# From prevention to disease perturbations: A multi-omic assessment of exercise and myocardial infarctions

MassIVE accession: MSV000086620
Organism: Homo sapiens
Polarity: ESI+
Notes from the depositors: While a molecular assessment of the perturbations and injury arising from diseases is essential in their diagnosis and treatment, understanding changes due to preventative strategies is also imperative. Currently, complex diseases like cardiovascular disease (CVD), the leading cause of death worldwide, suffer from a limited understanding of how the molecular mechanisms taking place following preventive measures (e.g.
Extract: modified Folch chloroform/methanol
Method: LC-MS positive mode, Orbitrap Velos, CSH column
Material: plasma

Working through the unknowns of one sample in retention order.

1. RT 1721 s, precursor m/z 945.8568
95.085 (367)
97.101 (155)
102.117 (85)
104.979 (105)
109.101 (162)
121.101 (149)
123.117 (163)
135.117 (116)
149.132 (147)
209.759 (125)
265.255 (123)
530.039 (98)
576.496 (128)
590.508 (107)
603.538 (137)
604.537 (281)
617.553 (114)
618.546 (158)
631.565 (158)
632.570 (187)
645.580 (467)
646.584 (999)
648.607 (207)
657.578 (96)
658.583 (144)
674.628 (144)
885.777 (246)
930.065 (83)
Ion formula probably C59H113N2O6+. Another ion of the same compound would help confirm this. Confidence 0.77.
Peak assignments: 885.777: C56H103NO6+• | 674.628: C40H84NO6+ | 657.578: C38H77N2O6+ | 645.580: C42H77O4+ | 631.565: C41H75O4+ | 618.546: C39H72NO4+ | 576.496: C36H66NO4+ | 149.132: C11H17+ | 135.117: C10H15+ | 123.117: C9H15+ | 121.101: C9H13+ | 109.101: C8H13+ | 97.101: C7H13+ | 95.085: C7H11+

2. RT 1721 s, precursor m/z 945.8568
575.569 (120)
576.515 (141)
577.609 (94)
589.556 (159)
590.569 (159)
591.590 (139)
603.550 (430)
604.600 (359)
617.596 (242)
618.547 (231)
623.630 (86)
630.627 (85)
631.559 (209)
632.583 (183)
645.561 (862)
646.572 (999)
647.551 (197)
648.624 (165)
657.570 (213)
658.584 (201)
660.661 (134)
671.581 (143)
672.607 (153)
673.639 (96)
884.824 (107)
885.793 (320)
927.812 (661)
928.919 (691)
Ion formula probably C59H113N2O6+. Another ion of the same compound would help confirm this.

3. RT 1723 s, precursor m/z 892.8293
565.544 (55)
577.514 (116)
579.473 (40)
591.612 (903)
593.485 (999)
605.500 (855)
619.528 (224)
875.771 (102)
Ion formula C56H110NO6+; adduct and structure open. This scan alone may not settle the call. Some main peaks are unassigned, so the spectrum may be mixed.

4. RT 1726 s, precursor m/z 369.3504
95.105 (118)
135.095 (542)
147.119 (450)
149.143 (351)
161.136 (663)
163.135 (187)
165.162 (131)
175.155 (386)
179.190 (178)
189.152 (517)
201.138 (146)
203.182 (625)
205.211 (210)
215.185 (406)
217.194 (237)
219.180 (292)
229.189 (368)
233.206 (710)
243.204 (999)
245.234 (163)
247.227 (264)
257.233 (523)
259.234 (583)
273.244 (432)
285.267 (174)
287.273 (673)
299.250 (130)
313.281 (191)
Ion formula probably C27H45+. This scan alone may not settle the call. Some main peaks are unassigned, so the spectrum may be mixed.

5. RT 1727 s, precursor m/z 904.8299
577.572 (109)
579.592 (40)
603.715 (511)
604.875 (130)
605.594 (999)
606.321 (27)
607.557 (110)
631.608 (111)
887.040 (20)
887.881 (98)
Ion formula probably C57H110NO6+.

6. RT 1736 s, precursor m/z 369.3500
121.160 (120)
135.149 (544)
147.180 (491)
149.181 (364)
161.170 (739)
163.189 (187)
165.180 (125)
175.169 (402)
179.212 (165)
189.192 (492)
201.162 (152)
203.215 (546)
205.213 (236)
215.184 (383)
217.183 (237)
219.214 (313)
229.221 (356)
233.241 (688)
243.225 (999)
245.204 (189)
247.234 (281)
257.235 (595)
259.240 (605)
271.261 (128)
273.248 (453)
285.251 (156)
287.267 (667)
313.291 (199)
Ion formula probably C27H45+. This scan alone may not settle the call. Some main peaks are unassigned, so the spectrum may be mixed.

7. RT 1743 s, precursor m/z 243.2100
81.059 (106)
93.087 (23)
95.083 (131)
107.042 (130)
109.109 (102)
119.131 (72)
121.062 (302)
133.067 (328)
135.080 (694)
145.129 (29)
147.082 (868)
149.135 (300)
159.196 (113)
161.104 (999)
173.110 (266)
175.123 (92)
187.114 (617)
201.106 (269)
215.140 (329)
Ion formula C18H27+; adduct and structure open. This scan alone may not settle the call. Some main peaks are unassigned, so the spectrum may be mixed.

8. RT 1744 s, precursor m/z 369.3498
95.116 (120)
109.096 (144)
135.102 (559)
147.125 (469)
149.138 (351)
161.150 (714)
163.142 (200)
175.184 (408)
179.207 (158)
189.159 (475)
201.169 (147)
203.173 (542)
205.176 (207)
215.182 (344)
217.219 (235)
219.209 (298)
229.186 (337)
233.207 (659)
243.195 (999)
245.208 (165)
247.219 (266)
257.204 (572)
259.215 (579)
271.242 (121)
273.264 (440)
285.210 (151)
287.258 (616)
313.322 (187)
Ion formula probably C27H45+. This scan alone may not settle the call. Some main peaks are unassigned, so the spectrum may be mixed.

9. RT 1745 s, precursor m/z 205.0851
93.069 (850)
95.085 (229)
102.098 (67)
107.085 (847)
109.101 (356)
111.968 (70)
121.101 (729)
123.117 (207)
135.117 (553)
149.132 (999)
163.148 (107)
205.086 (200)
Ion formula C12H13O3+; adduct and structure open.

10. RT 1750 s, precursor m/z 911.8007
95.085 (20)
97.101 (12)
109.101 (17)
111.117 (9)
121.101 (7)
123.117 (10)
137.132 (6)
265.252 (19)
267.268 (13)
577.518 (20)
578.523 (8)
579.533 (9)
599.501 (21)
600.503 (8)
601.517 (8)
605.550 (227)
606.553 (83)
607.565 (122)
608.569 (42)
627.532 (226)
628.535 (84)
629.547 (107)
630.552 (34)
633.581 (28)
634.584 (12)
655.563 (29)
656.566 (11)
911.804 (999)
Likely formula C57H108O6 ([M+Na]+, ion C57H108NaO6+). Class: Glycerolipids. Confidence 0.87.
Peak assignments: 911.804: precursor | 655.563: C41H76NaO4+ | 629.547: C39H74NaO4+ | 627.532: C39H72NaO4+ | 605.550: C39H73O4+ | 599.501: C37H68NaO4+ | 577.518: C37H69O4+ | 267.268: C18H35O+ | 265.252: C18H33O+ | 123.117: C9H15+ | 111.117: C8H15+ | 109.101: C8H13+ | 97.101: C7H13+ | 95.085: C7H11+

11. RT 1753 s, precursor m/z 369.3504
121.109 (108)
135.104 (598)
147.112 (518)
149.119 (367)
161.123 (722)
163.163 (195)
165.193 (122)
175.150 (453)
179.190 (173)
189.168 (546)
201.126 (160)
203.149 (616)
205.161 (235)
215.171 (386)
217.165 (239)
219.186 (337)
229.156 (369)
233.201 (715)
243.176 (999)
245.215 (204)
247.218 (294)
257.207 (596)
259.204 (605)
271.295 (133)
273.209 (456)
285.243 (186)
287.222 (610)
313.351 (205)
Ion formula probably C27H45+. This scan alone may not settle the call. Some main peaks are unassigned, so the spectrum may be mixed.

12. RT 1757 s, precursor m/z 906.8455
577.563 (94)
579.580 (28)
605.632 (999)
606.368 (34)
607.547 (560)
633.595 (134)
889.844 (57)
Ion formula probably C57H112NO6+. This scan alone may not settle the call.

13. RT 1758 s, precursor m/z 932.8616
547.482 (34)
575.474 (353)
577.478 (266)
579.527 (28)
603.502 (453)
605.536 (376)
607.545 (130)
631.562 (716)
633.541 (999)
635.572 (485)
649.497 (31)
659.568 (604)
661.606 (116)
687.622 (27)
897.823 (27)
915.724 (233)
Ion formula probably C59H114NO6+.

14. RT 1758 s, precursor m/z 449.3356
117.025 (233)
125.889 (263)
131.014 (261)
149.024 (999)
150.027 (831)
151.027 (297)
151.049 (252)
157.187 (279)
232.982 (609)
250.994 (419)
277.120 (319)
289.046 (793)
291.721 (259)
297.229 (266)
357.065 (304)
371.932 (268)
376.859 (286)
Ion formula probably C26H45N2O4+.

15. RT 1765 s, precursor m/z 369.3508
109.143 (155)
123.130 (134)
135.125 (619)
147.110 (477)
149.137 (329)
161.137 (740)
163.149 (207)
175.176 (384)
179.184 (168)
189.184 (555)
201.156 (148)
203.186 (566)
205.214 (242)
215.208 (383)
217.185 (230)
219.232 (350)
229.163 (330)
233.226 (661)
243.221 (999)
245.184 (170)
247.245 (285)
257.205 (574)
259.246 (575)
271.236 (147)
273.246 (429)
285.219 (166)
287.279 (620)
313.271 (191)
Ion formula C27H45+; adduct and structure open. This scan alone may not settle the call. Some main peaks are unassigned, so the spectrum may be mixed.

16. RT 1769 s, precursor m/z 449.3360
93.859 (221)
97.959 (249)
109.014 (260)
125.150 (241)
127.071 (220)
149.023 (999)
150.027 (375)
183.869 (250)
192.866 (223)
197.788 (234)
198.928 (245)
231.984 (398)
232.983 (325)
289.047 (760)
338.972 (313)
Ion formula probably C26H45N2O4+. This scan alone may not settle the call.

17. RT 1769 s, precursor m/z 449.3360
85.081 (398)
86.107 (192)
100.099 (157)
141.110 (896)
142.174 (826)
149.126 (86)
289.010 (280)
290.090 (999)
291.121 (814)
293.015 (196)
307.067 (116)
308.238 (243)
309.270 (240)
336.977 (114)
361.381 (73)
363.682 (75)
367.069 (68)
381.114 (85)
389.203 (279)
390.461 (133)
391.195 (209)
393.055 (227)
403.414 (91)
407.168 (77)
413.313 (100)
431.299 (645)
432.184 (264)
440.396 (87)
Ion formula probably C26H45N2O4+. This scan alone may not settle the call. Some main peaks are unassigned, so the spectrum may be mixed.

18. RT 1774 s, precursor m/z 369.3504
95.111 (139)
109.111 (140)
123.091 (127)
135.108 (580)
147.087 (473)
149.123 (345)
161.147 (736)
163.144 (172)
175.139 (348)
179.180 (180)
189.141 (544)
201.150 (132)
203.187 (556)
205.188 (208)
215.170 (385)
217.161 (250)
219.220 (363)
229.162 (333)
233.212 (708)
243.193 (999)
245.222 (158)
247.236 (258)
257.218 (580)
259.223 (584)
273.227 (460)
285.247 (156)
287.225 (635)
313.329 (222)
Ion formula C27H45+; adduct and structure open. This scan alone may not settle the call. Some main peaks are unassigned, so the spectrum may be mixed.

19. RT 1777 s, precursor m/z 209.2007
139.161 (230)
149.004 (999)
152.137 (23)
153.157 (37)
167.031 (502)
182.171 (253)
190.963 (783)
Ion formula C13H25N2+; adduct and structure open. This scan alone may not settle the call. Some main peaks are unassigned, so the spectrum may be mixed.
